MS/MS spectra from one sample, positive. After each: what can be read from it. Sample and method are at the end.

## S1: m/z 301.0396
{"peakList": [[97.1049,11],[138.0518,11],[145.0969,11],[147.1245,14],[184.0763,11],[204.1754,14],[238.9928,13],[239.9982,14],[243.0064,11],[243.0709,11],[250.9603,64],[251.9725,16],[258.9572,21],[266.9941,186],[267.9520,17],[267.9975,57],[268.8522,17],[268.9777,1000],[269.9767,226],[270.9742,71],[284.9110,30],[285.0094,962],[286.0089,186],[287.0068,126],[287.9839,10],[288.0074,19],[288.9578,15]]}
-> Likely siloxane background ion. tR 236 s.

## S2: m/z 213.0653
{"peakList": [[130.0670,68],[131.0674,34],[140.0446,41],[154.0650,43,"C11H8N+"],[184.0729,45],[185.0707,1000,"C11H9N2O+"],[186.0579,391],[187.0555,63],[211.1370,36],[213.0666,542,"precursor"]]}
-> Likely 2-Amino-3H-phenoxazin-3-one, Nc1cc2nc3ccccc3oc-2cc1=O (C12H8N2O2, [M+H]+). Likely class: Benzoxazines. A better scan would help confirm this. tR 237 s.
Possible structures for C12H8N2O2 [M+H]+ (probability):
2-Amino-3H-phenoxazin-3-one, Nc1cc2nc3ccccc3oc-2cc1=O: 81%
not listed: 19%

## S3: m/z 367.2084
{"peakList": [[110.0703,67],[111.0323,58],[119.0882,117],[120.0535,61],[120.0809,86],[132.0793,55],[152.0708,509],[159.1359,75],[162.0959,67],[166.0866,69],[175.1022,61],[184.0733,80],[189.1122,64,"C9H17O4+"],[194.0787,1000],[195.0842,139],[212.0694,87],[212.0898,183],[213.0936,68],[227.1324,62],[255.0511,61],[255.1178,56],[262.0524,68],[284.0812,58],[294.1230,73],[305.1324,77],[311.0345,57],[365.1968,86],[365.2513,96]]}
-> Ion formula probably C20H31O6+. A better scan would help confirm this. tR 222 s.

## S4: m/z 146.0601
{"peakList": [[115.0014,114],[117.0568,596],[118.0649,1000,"C8H8N+"],[119.0725,90],[132.9615,201],[133.0135,431],[133.9634,55],[134.9390,69]]}
-> Composition C9H8NO+; not identified further. A better scan would help confirm this. tR 189 s.

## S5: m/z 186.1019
{"peakList": [[103.0533,91,"C8H7+"],[116.0520,23],[118.0670,43],[128.0476,61],[129.0537,20],[130.0648,171,"C9H8N+"],[131.0633,26],[133.0539,15],[140.0478,24,"C10H6N+"],[143.0615,107],[144.0672,122],[145.0742,50],[146.0572,31],[147.0736,14],[155.0569,39],[157.0731,46],[159.0938,119],[160.0645,14],[160.0931,22],[164.0478,18],[169.0751,17],[170.0298,14],[170.0720,287,"C10H8N3+"],[171.0348,61],[171.0801,577],[172.0816,58],[184.0863,85],[186.1017,1000,"precursor"]]}
-> Ion formula probably C11H12N3+. This ion alone may not settle the call. tR 223 s.

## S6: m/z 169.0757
{"peakList": [[103.0586,10],[115.0324,20],[115.0549,149,"C9H7+"],[116.0331,12],[116.0557,18],[140.0549,9],[142.0459,12],[142.0661,48,"C10H8N+"],[161.0251,8],[167.0578,24],[169.0756,1000,"precursor"]]}
-> Likely formula C11H8N2 ([M+H]+, ion C11H9N2+). A better scan would help confirm this. tR 156 s.
Possible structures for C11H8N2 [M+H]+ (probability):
Norharman, c1ccc2c(c1)[nH]c1cnccc12: 16%
5-Carboline, c1ccc2c(c1)[nH]c1ccncc12: 6%
Carboline, c1ccc2c(c1)[nH]c1ncccc12: 3%
not listed: 75%

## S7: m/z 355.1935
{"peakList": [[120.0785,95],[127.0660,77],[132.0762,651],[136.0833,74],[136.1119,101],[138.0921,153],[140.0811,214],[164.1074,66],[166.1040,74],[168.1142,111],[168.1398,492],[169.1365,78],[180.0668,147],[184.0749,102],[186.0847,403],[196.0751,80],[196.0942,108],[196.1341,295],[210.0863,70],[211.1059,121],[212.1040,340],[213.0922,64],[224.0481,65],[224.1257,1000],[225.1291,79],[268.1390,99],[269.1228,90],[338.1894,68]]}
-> By mass alone: 138.0921 C8H12NO+, 136.1119 C9H14N+. No formula scored well. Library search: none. tR 170 s.

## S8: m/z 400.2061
{"peakList": [[104.1068,99,"C5H14NO+"],[110.0732,72],[113.0696,66],[124.0867,123],[124.9990,65,"C2H6O4P+"],[133.9613,88],[135.1027,60],[142.0494,60,"C6H8NO3+"],[172.0772,55],[172.9451,58],[177.1049,54],[184.0731,1000,"C5H15NO4P+"],[195.0488,61],[196.0806,54],[196.1133,70,"C14H14N+"],[197.1616,107],[204.9605,63],[206.0697,63],[214.1767,55],[218.1381,68,"C10H20NO4+"],[220.1144,59],[236.1327,54],[240.1064,54],[253.1604,60],[382.2267,64]]}
-> A weak lead: LPC 8:0;O, C16H34NO8P, [M+H]+. A better scan would help confirm this. tR 153 s.

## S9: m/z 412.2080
{"peakList": [[104.1054,224,"C5H14NO+"],[114.0682,63],[125.0008,121,"C2H6O4P+"],[136.0733,60],[137.0433,88,"C4H9O5+"],[138.0512,65],[146.0116,56],[151.0672,58],[164.0788,67],[164.1237,52],[167.0387,55],[173.0910,57],[184.0384,79,"C11H6NO2+"],[184.0716,1000,"C5H15NO4P+"],[185.0406,58],[185.0763,121],[202.0913,69],[229.1507,102],[230.0924,59],[233.1026,57],[244.1243,54],[256.0518,55],[260.1159,55],[261.1145,62],[285.1020,64],[294.1294,57],[301.1369,60],[398.1559,65]]}
-> A weak lead: LPC 9:1;O, C17H34NO8P, [M+H]+. A better scan would help confirm this. tR 179 s.

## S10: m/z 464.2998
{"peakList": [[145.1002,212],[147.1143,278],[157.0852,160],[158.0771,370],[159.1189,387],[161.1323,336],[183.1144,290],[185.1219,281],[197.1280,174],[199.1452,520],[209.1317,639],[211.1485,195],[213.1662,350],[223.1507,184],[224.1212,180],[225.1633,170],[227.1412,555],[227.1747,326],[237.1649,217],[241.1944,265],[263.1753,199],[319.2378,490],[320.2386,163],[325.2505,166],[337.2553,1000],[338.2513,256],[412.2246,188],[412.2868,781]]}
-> Composition C26H42NO6+; not identified further. tR 229 s.

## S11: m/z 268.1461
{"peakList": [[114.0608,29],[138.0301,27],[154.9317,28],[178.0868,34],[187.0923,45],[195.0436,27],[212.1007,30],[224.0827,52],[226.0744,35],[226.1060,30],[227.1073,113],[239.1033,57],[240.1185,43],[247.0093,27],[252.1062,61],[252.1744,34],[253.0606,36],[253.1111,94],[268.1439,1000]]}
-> Composition C16H18N3O+; not identified further. A better scan would help confirm this. tR 154 s.

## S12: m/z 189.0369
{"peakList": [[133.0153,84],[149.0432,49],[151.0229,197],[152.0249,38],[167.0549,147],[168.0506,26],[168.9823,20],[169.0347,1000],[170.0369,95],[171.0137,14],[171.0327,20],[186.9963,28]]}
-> Ion formula probably C5H10NaO6+. This ion alone may not settle the call. Much of the strong signal is not assigned to this ion. tR 189 s.

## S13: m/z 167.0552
{"peakList": [[106.0342,47],[111.0691,33],[114.9888,43],[122.9926,32],[123.0986,29],[130.9782,31],[133.0144,516],[134.0142,49],[149.0436,45,"C5H9O5+"],[149.0624,29],[150.9752,53],[151.0240,1000,"C4H7O6+"],[152.0235,98],[153.0162,73],[157.0011,67],[158.9973,36],[165.1089,29],[167.0570,238]]}
-> Ion formula probably C5H11O6+. A better scan would help confirm this. tR 190 s.
Possible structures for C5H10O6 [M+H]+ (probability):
Xylonic acid, O=C(O)C(O)C(O)C(O)CO: 25%
Xylan,Birch, OC1OC(O)C(O)C(O)C1O: 3%
not listed: 72%

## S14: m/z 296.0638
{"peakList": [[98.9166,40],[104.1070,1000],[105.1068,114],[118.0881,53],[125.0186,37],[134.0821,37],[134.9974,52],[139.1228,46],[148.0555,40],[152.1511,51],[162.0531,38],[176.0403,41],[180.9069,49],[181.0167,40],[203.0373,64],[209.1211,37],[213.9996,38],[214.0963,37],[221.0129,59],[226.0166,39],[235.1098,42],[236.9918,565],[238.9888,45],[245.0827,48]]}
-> Mass differences fit C3H9N to 236.9918. By mass alone: 104.1070 C5H14NO+. Commonly read as 104.1070 (choline), though other structures fit. No formula scored well. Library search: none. tR 16 s.

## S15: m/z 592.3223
{"peakList": [[104.1064,256,"C5H14NO+"],[105.1105,30],[109.1024,16],[127.0504,16],[140.0899,13],[146.9803,100,"C2H5NaO4P+"],[161.1506,14],[176.9905,20],[184.0716,96],[229.1457,21],[264.1840,15],[353.2303,41],[409.1611,13],[409.2564,378],[410.2563,97],[411.2564,17],[418.2561,13],[452.2166,13],[452.2513,13],[453.1966,13],[471.1227,15],[471.2060,22],[504.2527,28],[531.2377,22],[533.2447,1000,"C23H43NaO10P+"],[534.2508,255],[535.2602,67,"C23H45NaO10P+"],[592.3194,104,"precursor"]]}
-> A weak lead: LPC 18:1;O3, C26H52NO10P, [M+Na]+. This ion alone may not settle the call. tR 231 s.

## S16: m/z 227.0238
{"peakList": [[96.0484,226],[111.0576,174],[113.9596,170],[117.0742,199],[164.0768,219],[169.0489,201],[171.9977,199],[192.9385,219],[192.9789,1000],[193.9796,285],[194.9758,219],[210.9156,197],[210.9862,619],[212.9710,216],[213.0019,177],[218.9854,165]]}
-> Likely inorganic or metal-containing ion. A better scan would help confirm this. tR 142 s.

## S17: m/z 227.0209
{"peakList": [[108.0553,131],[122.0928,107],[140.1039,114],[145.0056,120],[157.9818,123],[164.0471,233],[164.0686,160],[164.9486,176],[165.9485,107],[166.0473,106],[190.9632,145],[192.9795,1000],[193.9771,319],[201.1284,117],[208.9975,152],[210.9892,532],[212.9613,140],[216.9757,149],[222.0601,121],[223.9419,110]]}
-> Likely inorganic or metal-containing ion. A better scan would help confirm this. tR 151 s.

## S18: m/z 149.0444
{"peakList": [[102.9647,100],[104.9831,44],[105.0149,44],[115.0029,518,"C4H3O4+"],[115.0554,36],[116.0101,34],[117.0003,44],[117.9873,39],[118.0615,48],[120.9750,61],[121.9715,62],[133.0134,1000,"C4H5O5+"],[133.9861,38],[134.0136,270],[135.0179,67],[138.9896,48]]}
-> Ion formula probably C5H9O5+. A better scan would help confirm this. tR 190 s.

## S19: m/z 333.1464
{"peakList": [[104.1070,70,"C5H14NO+"],[137.0475,47],[167.0734,45],[182.1016,49],[183.0710,48],[184.0669,96],[199.0666,47],[199.0850,50,"C12H11N2O+"],[212.0921,86,"C10H14NO4+"],[213.0660,49,"C12H9N2O2+"],[213.1030,105,"C13H13N2O+"],[214.1068,60,"C10H16NO4+"],[225.0721,73],[226.0741,439],[227.0778,80],[227.1178,117,"C14H15N2O+"],[229.0917,93],[230.0945,77],[237.1034,77,"C15H13N2O+"],[240.0914,193],[241.0962,1000,"C14H13N2O2+"],[242.0973,158],[255.1101,248],[256.1056,51],[283.1089,261,"C16H15N2O3+"],[284.0831,47],[284.1146,50],[285.0047,100]]}
-> Ion formula probably C17H21N2O5+. This ion alone may not settle the call. tR 222 s.

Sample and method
Source given for the study: animalia
Instrument: maXis
Preparation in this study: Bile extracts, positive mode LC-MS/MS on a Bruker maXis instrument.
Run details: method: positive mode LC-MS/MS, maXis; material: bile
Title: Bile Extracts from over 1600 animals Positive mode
